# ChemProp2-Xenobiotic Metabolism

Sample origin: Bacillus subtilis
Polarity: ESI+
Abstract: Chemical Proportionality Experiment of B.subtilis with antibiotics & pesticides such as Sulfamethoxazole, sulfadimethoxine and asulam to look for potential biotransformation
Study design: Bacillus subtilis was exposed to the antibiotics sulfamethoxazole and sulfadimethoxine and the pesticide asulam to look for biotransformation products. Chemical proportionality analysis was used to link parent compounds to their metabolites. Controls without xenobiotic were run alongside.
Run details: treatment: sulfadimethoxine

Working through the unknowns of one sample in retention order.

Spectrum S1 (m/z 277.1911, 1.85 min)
Short: 70.0656 [C4H8N+], 86.0967 [C5H12N+], 120.0806 [C8H10N+], 121.0645, 130.0652, 132.0806 [C9H10N+], 172.1118 [C12H14N+], 206.1364, 277.1901 [C16H25N2O2+ precursor]
Medium: 118.0655 [C8H8N+], 119.0722 [C8H9N+•], 132.0116, 136.0758 [C8H10NO+]
Tall: 190.1227 [C12H16NO+ (loss of C4H9NO)]
What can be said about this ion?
C16H25N2O2+; most likely C16H24N2O2 as [M+H]+. No structure assigned. (p = 0.71)

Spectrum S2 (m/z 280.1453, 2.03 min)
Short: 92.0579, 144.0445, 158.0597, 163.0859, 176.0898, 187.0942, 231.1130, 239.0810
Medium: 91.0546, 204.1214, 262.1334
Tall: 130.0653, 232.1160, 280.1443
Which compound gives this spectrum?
Small ions: 130.0653 C9H8N+, 91.0546 C7H7+.

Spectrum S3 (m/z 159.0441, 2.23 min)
Short: 61.0404, 72.9377, 90.9481, 118.0655, 125.9615, 131.0857, 135.9454
Medium: 55.9351, 128.9510, 146.9613, 153.9558
Tall: 103.0546 [C8H7+ (loss of C2O2)], 131.0493 [C9H7O+ (loss of CO)], 159.0442 [C10H7O2+ precursor]
Identity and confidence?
Best ion formula, uncertain: C10H7O2+. The call may need more than this one scan. (p = 0.84).
Possible structures for C10H6O2 [M+H]+ (probability): 1,2-Naphthoquinone, O=C1C=Cc2ccccc2C1=O, p=15% | 1,4-Naphthoquinone, O=C1C=CC(=O)c2ccccc21, p=5% | 3-methylideneindene-1,2-dione, C=C1C(=O)C(=O)c2ccccc21, p=4% | something else, p=76%

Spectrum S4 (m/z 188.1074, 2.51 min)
Medium: 82.0657 [C5H8N+], 91.0549 [C7H7+ (loss of C5H7NO)], 105.0701 [C8H9+ (loss of C4H5NO)], 118.0653 [C8H8N+ (loss of C4H6O)], 121.0287, 156.1388, 160.1117 [C11H14N+ (loss of CO)], 170.0600, 171.0636
Tall: 121.0651 [C8H9O+ (loss of C4H5N)], 144.0812 [C10H10N+ (loss of C2H4O)], 146.0601 [C9H8NO+ (loss of C3H6)], 167.0551, 188.1072 [C12H14NO+ precursor]
What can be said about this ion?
Best ion formula, uncertain: C12H14NO+. May be an in-source fragment. (p = 0.63)

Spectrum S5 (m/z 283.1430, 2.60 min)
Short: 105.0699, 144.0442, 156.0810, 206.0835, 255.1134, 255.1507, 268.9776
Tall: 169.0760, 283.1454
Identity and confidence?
Small ions: 156.0810 C11H10N+, 144.0442 C9H6NO+, 105.0699 C8H9+.

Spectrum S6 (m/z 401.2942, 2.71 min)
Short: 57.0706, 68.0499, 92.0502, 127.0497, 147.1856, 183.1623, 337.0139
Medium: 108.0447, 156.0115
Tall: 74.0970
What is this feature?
Small ions: 108.0447 C6H6NO+, 74.0970 C4H12N+.

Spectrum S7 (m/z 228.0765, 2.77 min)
Short: 58.0139, 58.9057, 86.0608, 112.9139, 114.0913, 155.1630, 182.0966, 186.0733, 224.0120
Medium: 86.0969, 87.1000
Tall: 155.0604 [C10H7N2+ (loss of C2H3NO2)], 183.0554 [C11H7N2O+ (loss of CH3NO)], 201.0661 [C11H9N2O2+ (loss of HCN)]
Annotation?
C12H10N3O2+; most likely C12H9N3O2 as [M+H]+. No structure assigned. (p = 0.89).
Possible structures for C12H9N3O2 [M+H]+ (probability): 3-amino-4-(1H-indol-3-yl)-1H-pyrrole-2,5-dione, NC1=C(c2c[nH]c3ccccc23)C(=O)NC1=O, p=19% | 1-oxo-2,9-dihydropyrido[3,4-b]indole-3-carboxamide, NC(=O)c1cc2c([nH]c3ccccc32)c(=O)[nH]1, p=13% | NC(=O)c1nccc2c1[nH]c1ccc(O)cc12 (in silico), p=4% | NC(=O)c1nccc2c1[nH]c1c(O)cccc12 (in silico), p=4% | something else, p=60%

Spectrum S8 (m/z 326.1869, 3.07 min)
Medium: 74.0969 [C4H12N+], 151.1228 [C9H15N2+], 184.1118 [C13H14N+], 199.0864 [C12H11N2O+], 211.0753 [C14H11O2+], 223.0868 [C14H11N2O+], 280.1440 [C17H18N3O+ (loss of C2H6O)], 281.1663 [C18H21N2O+ (loss of CH3NO)], 308.1767 [C19H22N3O+ (loss of H2O)]
Tall: 70.0657 [C4H8N+], 130.0655 [C9H8N+], 169.0761 [C11H9N2+], 229.1555, 326.1868 [C19H24N3O2+ precursor]
What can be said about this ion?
Best ion formula, uncertain: C19H24N3O2+. A better scan would help confirm this. (p = 0.81).
Possible structures for C19H23N3O2 [M+H]+ (probability): CC(C)CC1(c2c[nH]c3ccccc23)NC(=O)C2CCCN2C1=O, p=10% | something else, p=90%

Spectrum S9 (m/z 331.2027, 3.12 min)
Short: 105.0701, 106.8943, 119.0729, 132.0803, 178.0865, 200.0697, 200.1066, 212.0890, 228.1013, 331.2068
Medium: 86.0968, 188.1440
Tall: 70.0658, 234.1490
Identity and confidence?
Small ions: 105.0701 C8H9+, 86.0968 C5H12N+.

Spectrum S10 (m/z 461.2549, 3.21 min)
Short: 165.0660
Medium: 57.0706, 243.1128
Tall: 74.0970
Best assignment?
Small ions: 74.0970 C4H12N+. Ranked ion formulas (unconfirmed): C27H33N4O3+, score 0.42.

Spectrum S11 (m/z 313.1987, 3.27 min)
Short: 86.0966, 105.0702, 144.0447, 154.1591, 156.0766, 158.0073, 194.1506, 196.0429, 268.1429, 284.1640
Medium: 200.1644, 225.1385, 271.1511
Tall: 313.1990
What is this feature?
Precursor loses C3H6 to 271.1511. Small ions: 156.0766 C6H10N3O2+, 154.1591 C10H20N+, 105.0702 C8H9+, 86.0966 C5H12N+.

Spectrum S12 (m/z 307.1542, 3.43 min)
Short: 105.0698 [C8H9+]
Medium: 69.0704 [C5H9+], 81.0703 [C6H9+], 91.0550 [C7H7+], 95.0857 [C7H11+], 111.0808 [C7H11O+], 171.0801 [C12H11O+], 183.1160, 201.1271 [C14H17O+], 211.1111, 257.1166
Tall: 105.0340 [C7H5O+], 153.0408, 229.1224 [C15H17O2+ (loss of C2H6O3)]
Identity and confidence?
C17H23O5+; most likely C17H22O5 as [M+H]+. No structure assigned. (p = 0.86)

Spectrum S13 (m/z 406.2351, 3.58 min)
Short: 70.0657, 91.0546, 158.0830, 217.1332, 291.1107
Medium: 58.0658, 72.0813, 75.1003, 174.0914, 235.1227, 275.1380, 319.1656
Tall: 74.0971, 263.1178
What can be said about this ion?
Small ions: 91.0546 C7H7+, 72.0813 C4H10N+, 70.0657 C4H8N+.

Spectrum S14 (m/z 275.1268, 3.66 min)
Short: 91.0545 [C7H7+], 120.0808, 159.1161, 171.1165 [C13H15+], 183.1169 [C14H15+ (loss of C2H4O4)], 187.1122 [C13H15O+ (loss of C3H4O3)]
Medium: 155.0700 [C8H11O3+], 160.0633, 162.0545, 169.1011 [C13H13+], 215.1062 [C14H15O2+ (loss of C2H4O2)], 229.1334, 243.1002
Tall: 105.0339 [C7H5O+]
Best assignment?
C16H19O4+; most likely C16H18O4 as [M+H]+. No structure assigned. (p = 0.83).
Possible structures for C16H18O4 [M+H]+ (probability): COC(=O)C1(CCC(=O)c2ccccc2)CCCC1=O, p=7% | COC(=O)C1(CC(=O)c2ccccc2)CCCCC1=O (in silico), p=4% | COC(=O)C1CCCCC1C(=O)C(=O)c1ccccc1, p=3% | something else, p=86%

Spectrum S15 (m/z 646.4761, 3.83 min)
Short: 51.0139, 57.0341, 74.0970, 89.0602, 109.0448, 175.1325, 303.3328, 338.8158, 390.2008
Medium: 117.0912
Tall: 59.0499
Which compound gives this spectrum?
Small ions: 117.0912 C6H13O2+, 74.0970 C4H12N+.

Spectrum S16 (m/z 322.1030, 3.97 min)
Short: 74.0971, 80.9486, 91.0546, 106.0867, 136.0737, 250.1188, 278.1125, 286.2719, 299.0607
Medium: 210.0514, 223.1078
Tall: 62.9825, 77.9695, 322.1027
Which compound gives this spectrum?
Precursor loses CO2 to 278.1125. Small ions: 106.0867 C4H12NO2+, 91.0546 C7H7+.

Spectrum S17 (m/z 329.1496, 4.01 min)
Short: 106.9527, 198.0910 [C13H12NO+], 209.1280 [C11H17N2O2+], 216.0672, 267.2299, 283.1477
Medium: 283.1813, 311.1012
Tall: 170.0601 [C11H8NO+]
What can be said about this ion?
C18H21N2O4+; most likely C18H20N2O4 as [M+H]+. No structure assigned. (p = 0.84)

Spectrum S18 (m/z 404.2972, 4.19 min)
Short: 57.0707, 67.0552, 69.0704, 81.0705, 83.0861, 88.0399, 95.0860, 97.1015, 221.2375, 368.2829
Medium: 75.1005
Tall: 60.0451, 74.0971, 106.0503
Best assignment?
Small ions: 106.0503 C3H8NO3+, 95.0860 C7H11+, 88.0399 C3H6NO2+, 69.0704 C5H9+.

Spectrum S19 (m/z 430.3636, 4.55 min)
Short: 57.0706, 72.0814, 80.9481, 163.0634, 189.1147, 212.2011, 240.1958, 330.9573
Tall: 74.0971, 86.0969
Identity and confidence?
Small ions: 86.0969 C5H12N+, 72.0814 C4H10N+.

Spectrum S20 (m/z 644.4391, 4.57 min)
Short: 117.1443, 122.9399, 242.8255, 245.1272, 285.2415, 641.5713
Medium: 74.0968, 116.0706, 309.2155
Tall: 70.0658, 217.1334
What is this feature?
Small ions: 116.0706 C5H10NO2+, 74.0968 C4H12N+.

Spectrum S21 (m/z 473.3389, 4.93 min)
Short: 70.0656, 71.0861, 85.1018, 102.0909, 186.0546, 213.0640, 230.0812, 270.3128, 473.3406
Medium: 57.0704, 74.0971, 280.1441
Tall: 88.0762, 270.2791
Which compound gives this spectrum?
Small ions: 88.0762 C4H10NO+, 71.0861 C5H11+, 70.0656 C4H8N+, 57.0704 C4H9+. Ranked ion formulas (unconfirmed): C28H45N2O4+, score 0.09.

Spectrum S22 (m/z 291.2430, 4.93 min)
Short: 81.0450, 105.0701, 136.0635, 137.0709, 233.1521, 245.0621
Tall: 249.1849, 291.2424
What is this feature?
Small ions: 137.0709 C7H9N2O+, 105.0701 C8H9+, 81.0450 C4H5N2+.

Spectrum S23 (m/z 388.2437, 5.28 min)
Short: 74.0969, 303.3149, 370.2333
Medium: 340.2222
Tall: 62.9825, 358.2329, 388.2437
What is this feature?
Precursor loses CH2O to 358.2329. Small ions: 74.0969 C4H12N+.

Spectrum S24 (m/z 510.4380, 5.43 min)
Short: 57.0706, 132.9870, 133.0860, 147.1860, 250.1879, 255.2319 [C16H31O2+], 283.1733, 303.3426, 349.7617, 398.2754
Medium: 89.0602, 183.1627, 217.8981
Tall: 74.0971
What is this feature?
Best ion formula, uncertain: C27H60NO7+. (p = 0.76)

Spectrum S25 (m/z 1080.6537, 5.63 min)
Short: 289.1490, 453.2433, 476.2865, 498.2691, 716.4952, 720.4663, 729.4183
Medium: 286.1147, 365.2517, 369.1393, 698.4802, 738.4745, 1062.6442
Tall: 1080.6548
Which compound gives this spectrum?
Precursor loses H2O to 1062.6442.

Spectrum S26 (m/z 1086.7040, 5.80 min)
Short: 281.1815, 365.2558 [C19H33N4O3+], 411.0677, 463.2479, 481.2619, 491.2521, 594.3484, 699.5020, 770.5230, 842.5198, 860.5345
Medium: 320.2299 [C13H30N5O4+], 391.2671 [C16H35N6O5+]
Tall: 1086.7052 [C55H97N7NaO13+ precursor]
Annotation?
Tentatively Pumilacidin D, CC(C)CCCCCCCCCCCC1CC(O)=NC(CCC(=O)O)C(O)=NC(CC(C)C)C(O)=NC(CC(C)C)C(O)=NC(CC(C)C)C(O)=NC(CC(=O)O)C(O)=NC(CC(C)C)C(O)=NC(C(C)C)C(=O)O1 or a related isomer (C55H97N7O13, [M+Na]+). Class: Peptidomimetics. (p = 0.50)

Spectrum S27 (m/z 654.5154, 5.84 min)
Short: 57.0707 [C4H9+], 59.0497 [C3H7O+], 74.0969, 81.0704, 133.0857, 303.3410, 311.2528, 311.3367
Medium: 89.0604, 501.3783
Tall: 311.2944 [C20H39O2+]
What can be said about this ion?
Tentatively CCCCCCCCCCCCCCCCCC(=O)OCCOCCOCCOCCOCCOCCOCCOCCO or a related isomer (C34H68O10, [M+NH4]+). Class: Fatty Acyls. (p = 0.65).
Possible structures for C34H68O10 [M+NH4]+ (probability): CCCCCCCCCCCCCCCCCC(=O)OCCOCCOCCOCCOCCOCCOCCOCCO, p=65% | CC(C)CCCCCCCCCCCCCCC(=O)OCCOCCOCCOCCOCCOCCOCCOCCO, p=4% | something else, p=31%

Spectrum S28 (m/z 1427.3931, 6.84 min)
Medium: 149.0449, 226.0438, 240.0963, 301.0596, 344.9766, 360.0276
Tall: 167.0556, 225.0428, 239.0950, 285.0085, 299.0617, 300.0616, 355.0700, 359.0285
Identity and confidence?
Likely siloxane background ion. (p = 0.95)

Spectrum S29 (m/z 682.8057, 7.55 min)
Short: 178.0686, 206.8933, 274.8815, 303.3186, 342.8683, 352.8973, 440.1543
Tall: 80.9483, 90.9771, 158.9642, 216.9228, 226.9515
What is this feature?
Likely inorganic or metal-containing ion. (p = 0.80)
